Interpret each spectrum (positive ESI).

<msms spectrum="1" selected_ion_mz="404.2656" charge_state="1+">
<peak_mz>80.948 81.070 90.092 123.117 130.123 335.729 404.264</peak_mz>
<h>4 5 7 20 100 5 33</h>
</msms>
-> Best ion formula, uncertain: C20H38NO7+. tR 118 s.
Annotated peaks: m/z 404.264 C20H38NO7+ precursor | m/z 130.123 C7H16NO+ | m/z 123.117 C9H15+ | m/z 90.092 C4H12NO+ | m/z 81.070 C6H9+

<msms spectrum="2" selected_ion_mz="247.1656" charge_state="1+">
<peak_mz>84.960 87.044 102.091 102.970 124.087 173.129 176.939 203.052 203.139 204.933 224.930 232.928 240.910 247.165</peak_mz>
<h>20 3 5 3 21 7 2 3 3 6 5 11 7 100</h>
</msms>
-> Ion formula C12H19N6+; adduct and structure open. A better scan would help confirm this. tR 17 s.

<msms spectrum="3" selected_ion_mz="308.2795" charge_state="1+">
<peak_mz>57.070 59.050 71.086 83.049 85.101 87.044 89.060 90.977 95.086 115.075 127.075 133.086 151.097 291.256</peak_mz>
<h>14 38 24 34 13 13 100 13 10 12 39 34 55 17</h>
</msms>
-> [M+NH4]+ of C16H34O4; a weak lead is 2-[2-(2-decoxyethoxy)ethoxy]ethanol, CCCCCCCCCCOCCOCCOCCO or something close to it. tR 248 s.
Annotated peaks: m/z 151.097 C6H15O4+ | m/z 127.075 C7H11O2+ | m/z 115.075 C6H11O2+ | m/z 95.086 C7H11+ | m/z 87.044 C4H7O2+ | m/z 85.101 C6H13+ | m/z 83.049 C5H7O+ | m/z 71.086 C5H11+ | m/z 59.050 C3H7O+ | m/z 57.070 C4H9+
Ranked candidates for C16H34O4 [M+NH4]+: 0.26 2-[2-(2-decoxyethoxy)ethoxy]ethanol, CCCCCCCCCCOCCOCCOCCO | 0.74 other

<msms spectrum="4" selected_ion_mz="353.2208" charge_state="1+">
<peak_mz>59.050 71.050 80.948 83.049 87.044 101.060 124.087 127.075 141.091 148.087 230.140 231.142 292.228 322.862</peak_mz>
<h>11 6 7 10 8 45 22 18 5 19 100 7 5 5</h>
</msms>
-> Low-mass fragments fit 148.087 C8H10N3+, 124.087 C6H10N3+, 101.060 C5H9O2+, 87.044 C4H7O2+, 83.049 C5H7O+, 71.050 C4H7O+, 59.050 C3H7O+. tR 121 s.

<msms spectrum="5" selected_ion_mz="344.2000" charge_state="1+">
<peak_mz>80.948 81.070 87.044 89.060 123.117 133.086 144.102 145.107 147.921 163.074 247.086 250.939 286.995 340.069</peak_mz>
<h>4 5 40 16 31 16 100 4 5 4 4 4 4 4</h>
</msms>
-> Low-mass fragments fit 144.102 C7H14NO2+, 133.086 C6H13O3+, 123.117 C9H15+, 89.060 C4H9O2+, 87.044 C4H7O2+. tR 90 s.

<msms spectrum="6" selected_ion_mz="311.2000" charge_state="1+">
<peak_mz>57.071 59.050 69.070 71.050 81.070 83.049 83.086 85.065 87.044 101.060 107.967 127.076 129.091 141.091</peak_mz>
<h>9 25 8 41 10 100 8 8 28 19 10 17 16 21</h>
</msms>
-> Low-mass fragments fit 141.091 C8H13O2+, 127.076 C7H11O2+, 101.060 C5H9O2+, 87.044 C4H7O2+, 85.065 C5H9O+, 83.086 C6H11+, 83.049 C5H7O+, 81.070 C6H9+, 71.050 C4H7O+, 69.070 C5H9+, 59.050 C3H7O+, 57.071 C4H9+. Ranked ion formulas (unconfirmed): C21H27O2+ 0.41. tR 251 s.

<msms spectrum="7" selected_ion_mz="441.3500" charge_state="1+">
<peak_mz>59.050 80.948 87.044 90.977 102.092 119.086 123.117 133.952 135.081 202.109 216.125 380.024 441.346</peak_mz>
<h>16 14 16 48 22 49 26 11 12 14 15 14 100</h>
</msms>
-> Low-mass fragments fit 135.081 C9H11O+, 123.117 C9H15+, 119.086 C9H11+, 102.092 C5H12NO+, 87.044 C4H7O2+, 59.050 C3H7O+. tR 216 s.

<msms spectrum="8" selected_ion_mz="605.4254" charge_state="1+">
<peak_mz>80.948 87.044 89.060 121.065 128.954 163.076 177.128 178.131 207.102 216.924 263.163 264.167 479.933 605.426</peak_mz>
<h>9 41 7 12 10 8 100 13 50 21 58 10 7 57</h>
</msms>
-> [M+Na]+ of C30H62O10; probably Polidocanol, CCCCCCCCCCCCOCCOCCOCCOCCOCCOCCOCCOCCOCCO or a near isomer. This ion alone may not settle the call. tR 271 s.
Annotated peaks: m/z 605.426 C30H62NaO10+ precursor | m/z 207.102 C12H15O3+ | m/z 177.128 C12H17O+ | m/z 163.076 C10H11O2+ | m/z 121.065 C8H9O+ | m/z 89.060 C4H9O2+ | m/z 87.044 C4H7O2+

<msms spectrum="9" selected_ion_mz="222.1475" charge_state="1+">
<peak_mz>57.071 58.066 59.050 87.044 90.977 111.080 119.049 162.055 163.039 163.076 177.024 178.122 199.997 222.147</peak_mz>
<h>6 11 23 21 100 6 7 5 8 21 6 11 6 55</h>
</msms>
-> Low-mass fragments fit 87.044 C4H7O2+, 59.050 C3H7O+, 58.066 C3H8N+, 57.071 C4H9+. tR 157 s.

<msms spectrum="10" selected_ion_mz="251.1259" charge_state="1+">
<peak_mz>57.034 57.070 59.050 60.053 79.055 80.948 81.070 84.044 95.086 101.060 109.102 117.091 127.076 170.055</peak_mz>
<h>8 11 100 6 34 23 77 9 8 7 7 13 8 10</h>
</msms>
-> Likely formula C12H20O4 ([M+Na]+, ion C12H20NaO4+). This ion alone may not settle the call. tR 237 s.
Annotated peaks: m/z 127.076 C7H11O2+ | m/z 117.091 C6H13O2+ | m/z 109.102 C8H13+ | m/z 101.060 C5H9O2+ | m/z 95.086 C7H11+ | m/z 81.070 C6H9+ | m/z 79.055 C6H7+ | m/z 59.050 C3H7O+ | m/z 57.070 C4H9+ | m/z 57.034 C3H5O+

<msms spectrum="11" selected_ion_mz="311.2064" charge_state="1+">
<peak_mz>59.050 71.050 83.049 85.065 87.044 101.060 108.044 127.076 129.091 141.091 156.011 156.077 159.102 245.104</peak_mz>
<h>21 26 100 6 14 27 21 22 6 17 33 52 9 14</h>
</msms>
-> Best ion formula, uncertain: C14H31O7+. tR 157 s.
Annotated peaks: m/z 159.102 C8H15O3+ | m/z 141.091 C8H13O2+ | m/z 129.091 C7H13O2+ | m/z 127.076 C7H11O2+ | m/z 101.060 C5H9O2+ | m/z 87.044 C4H7O2+ | m/z 85.065 C5H9O+ | m/z 83.049 C5H7O+ | m/z 71.050 C4H7O+ | m/z 59.050 C3H7O+
Ranked candidates for C14H30O7 [M+H]+: 0.15 CC(O)COCC(CO)(COCC(C)O)COCC(C)O | 0.85 other

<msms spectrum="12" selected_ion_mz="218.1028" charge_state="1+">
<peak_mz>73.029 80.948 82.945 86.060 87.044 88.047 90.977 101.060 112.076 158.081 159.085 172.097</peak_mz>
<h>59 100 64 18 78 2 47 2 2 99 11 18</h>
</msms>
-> Likely formula C9H15NO5 ([M+H]+, ion C9H16NO5+). tR 278 s.
Annotated peaks: m/z 172.097 C8H14NO3+ (loss of CH2O2) | m/z 158.081 C7H12NO3+ (loss of C2H4O2) | m/z 87.044 C4H7O2+ | m/z 86.060 C4H8NO+ | m/z 73.029 C3H5O2+

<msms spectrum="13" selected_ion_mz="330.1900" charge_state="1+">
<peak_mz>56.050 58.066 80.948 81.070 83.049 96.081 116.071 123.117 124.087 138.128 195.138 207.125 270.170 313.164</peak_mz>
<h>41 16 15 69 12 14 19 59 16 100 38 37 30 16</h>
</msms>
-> Likely formula C16H27NO6 ([M+H]+, ion C16H28NO6+). tR 197 s.
Annotated peaks: m/z 313.164 C16H25O6+ (loss of NH3) | m/z 270.170 C14H24NO4+ (loss of C2H4O2) | m/z 207.125 C12H17NO2+• | m/z 195.138 C12H19O2+ | m/z 138.128 C9H16N+ | m/z 123.117 C9H15+ | m/z 116.071 C5H10NO2+ | m/z 96.081 C6H10N+ | m/z 83.049 C5H7O+ | m/z 81.070 C6H9+ | m/z 58.066 C3H8N+ | m/z 56.050 C3H6N+

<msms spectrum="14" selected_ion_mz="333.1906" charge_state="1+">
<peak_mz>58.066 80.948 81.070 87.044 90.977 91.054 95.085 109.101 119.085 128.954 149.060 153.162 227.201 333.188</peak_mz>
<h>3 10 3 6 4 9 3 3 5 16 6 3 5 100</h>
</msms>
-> Low-mass fragments fit 119.085 C9H11+, 109.101 C8H13+, 95.085 C7H11+, 91.054 C7H7+, 87.044 C4H7O2+, 81.070 C6H9+, 58.066 C3H8N+. tR 263 s.

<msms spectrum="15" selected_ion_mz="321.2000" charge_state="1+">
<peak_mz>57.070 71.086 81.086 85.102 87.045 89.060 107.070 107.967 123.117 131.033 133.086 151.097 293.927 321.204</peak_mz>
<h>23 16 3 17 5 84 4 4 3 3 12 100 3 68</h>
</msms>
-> Low-mass fragments fit 89.060 C4H9O2+, 85.102 C6H13+, 71.086 C5H11+, 57.070 C4H9+. tR 260 s.

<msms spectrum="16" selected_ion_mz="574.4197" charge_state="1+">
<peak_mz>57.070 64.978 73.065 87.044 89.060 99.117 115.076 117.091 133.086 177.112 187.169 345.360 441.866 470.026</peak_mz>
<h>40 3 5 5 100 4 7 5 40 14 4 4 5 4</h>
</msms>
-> [M+NH4]+ of C27H56O11; best candidate, uncertain: CCCCCCCOCCOCCOCCOCCOCCOCCOCCOCCOCCOCCO. tR 205 s.
Annotated peaks: m/z 177.112 C8H17O4+ | m/z 133.086 C6H13O3+ | m/z 117.091 C6H13O2+ | m/z 115.076 C6H11O2+ | m/z 99.117 C7H15+ | m/z 89.060 C4H9O2+ | m/z 87.044 C4H7O2+ | m/z 73.065 C4H9O+ | m/z 57.070 C4H9+
Ranked candidates for C27H56O11 [M+NH4]+: 0.63 CCCCCCCOCCOCCOCCOCCOCCOCCOCCOCCOCCOCCO | 0.37 other

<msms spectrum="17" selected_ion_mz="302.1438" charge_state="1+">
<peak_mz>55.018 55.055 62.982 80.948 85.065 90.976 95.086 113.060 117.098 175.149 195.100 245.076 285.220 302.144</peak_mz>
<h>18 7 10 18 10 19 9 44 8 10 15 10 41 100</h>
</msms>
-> Low-mass fragments fit 113.060 C6H9O2+, 95.086 C7H11+, 55.055 C4H7+, 55.018 C3H3O+. tR 261 s.

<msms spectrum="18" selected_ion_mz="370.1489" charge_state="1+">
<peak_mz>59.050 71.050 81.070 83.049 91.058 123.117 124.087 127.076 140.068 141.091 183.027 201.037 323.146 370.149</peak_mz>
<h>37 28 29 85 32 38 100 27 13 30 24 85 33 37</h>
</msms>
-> Low-mass fragments fit 141.091 C8H13O2+, 127.076 C7H11O2+, 124.087 C6H10N3+, 123.117 C9H15+, 83.049 C5H7O+, 81.070 C6H9+, 71.050 C4H7O+, 59.050 C3H7O+. tR 178 s.

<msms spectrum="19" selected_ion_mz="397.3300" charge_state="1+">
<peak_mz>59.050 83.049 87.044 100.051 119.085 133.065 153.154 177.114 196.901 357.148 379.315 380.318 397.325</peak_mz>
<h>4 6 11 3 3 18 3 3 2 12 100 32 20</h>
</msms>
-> Low-mass fragments fit 87.044 C4H7O2+, 83.049 C5H7O+. tR 227 s.

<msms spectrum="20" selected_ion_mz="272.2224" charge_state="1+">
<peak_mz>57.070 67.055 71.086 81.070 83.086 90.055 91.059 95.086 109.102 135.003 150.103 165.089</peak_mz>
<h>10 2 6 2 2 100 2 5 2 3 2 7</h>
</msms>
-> Likely formula C15H29NO3 ([M+H]+, ion C15H30NO3+). tR 240 s.
Annotated peaks: m/z 95.086 C7H11+ | m/z 90.055 C3H8NO2+ | m/z 71.086 C5H11+ | m/z 57.070 C4H9+
Ranked candidates for C15H29NO3 [M+H]+: 0.30 2-(dodecanoylamino)propanoic acid, CCCCCCCCCCCC(=O)NC(C)C(=O)O | 0.13 N-Dodecanoyl-N-methylglycine, CCCCCCCCCCCC(=O)N(C)CC(=O)O | 0.57 other

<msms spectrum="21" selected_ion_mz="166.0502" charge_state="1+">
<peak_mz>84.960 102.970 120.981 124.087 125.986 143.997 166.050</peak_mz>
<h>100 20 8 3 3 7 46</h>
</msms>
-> Reads as calcium adduct ion (CaC2H12N3O3+). tR 140 s.

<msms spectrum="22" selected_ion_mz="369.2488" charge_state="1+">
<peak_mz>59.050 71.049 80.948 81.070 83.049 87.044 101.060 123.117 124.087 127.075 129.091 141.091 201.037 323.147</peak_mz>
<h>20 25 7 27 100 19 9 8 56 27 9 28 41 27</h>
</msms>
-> Low-mass fragments fit 124.087 C6H10N3+, 123.117 C9H15+, 101.060 C5H9O2+, 87.044 C4H7O2+, 83.049 C5H7O+, 81.070 C6H9+, 71.049 C4H7O+, 59.050 C3H7O+. tR 179 s.

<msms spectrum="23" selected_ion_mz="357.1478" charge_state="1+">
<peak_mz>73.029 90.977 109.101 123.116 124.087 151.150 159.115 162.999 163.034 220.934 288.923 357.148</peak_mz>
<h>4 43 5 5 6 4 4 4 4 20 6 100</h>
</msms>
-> Low-mass fragments fit 124.087 C6H10N3+, 123.116 C9H15+, 109.101 C8H13+, 73.029 C3H5O2+. tR 239 s.

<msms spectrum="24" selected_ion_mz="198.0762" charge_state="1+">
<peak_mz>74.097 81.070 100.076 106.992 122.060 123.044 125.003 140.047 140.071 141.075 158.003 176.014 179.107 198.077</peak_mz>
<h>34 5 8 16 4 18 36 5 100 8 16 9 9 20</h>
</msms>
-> Likely formula C9H11NO4 ([M+H]+, ion C9H12NO4+). tR 139 s.
Annotated peaks: m/z 198.077 C9H12NO4+ precursor | m/z 140.071 C7H10NO2+ (loss of C2H2O2) | m/z 123.044 C7H7O2+ (loss of C2H5NO2) | m/z 122.060 C7H8NO+ (loss of C2H4O3) | m/z 100.076 C5H10NO+ (loss of C4H2O3) | m/z 81.070 C6H9+

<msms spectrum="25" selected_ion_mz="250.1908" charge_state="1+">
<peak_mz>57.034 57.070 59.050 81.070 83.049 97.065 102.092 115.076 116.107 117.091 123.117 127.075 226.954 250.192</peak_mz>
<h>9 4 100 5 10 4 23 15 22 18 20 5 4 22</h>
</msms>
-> Low-mass fragments fit 123.117 C9H15+, 116.107 C6H14NO+, 102.092 C5H12NO+, 59.050 C3H7O+, 57.034 C3H5O+. Ranked ion formulas (unconfirmed): C14H24N3O+ 0.13. tR 102 s.

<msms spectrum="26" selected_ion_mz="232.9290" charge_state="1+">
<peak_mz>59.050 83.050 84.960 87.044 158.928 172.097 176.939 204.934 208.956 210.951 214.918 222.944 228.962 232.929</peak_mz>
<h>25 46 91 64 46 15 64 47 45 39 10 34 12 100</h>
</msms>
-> Likely inorganic or metal-containing ion. tR 20 s.

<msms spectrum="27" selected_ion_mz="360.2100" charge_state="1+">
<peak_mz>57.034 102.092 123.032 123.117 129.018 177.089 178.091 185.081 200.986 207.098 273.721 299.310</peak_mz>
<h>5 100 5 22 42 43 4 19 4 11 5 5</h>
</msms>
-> Low-mass fragments fit 123.117 C9H15+, 102.092 C5H12NO+. tR 69 s.

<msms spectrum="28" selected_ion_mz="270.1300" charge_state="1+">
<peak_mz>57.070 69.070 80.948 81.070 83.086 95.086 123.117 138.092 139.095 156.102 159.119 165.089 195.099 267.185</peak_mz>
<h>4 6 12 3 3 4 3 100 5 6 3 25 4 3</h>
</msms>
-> Low-mass fragments fit 156.102 C8H14NO2+, 69.070 C5H9+. tR 138 s.

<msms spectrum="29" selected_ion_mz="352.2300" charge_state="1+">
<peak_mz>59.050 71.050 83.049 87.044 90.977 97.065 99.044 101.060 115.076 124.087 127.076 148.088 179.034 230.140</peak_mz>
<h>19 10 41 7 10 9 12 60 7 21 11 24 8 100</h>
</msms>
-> Low-mass fragments fit 127.076 C7H11O2+, 115.076 C6H11O2+, 99.044 C5H7O2+, 97.065 C6H9O+, 87.044 C4H7O2+, 83.049 C5H7O+, 71.050 C4H7O+, 59.050 C3H7O+. tR 109 s.

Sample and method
Mass spectrometer: Q Exactive
Study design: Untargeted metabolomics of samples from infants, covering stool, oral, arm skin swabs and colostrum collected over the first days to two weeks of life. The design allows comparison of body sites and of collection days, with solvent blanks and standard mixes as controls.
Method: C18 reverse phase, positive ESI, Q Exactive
Run type: blank
Repository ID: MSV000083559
